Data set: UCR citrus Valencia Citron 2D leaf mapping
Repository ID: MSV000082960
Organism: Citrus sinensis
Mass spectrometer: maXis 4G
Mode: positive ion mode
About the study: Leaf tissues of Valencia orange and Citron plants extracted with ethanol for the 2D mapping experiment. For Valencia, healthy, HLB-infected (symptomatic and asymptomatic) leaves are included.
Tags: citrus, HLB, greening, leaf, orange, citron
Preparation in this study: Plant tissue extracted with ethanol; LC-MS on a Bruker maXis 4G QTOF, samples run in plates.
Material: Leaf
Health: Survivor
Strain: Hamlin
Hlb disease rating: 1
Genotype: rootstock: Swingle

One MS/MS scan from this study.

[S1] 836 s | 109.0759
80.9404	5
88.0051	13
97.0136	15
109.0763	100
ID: Best ion formula, uncertain: C6H9N2+. A better scan would help confirm this.
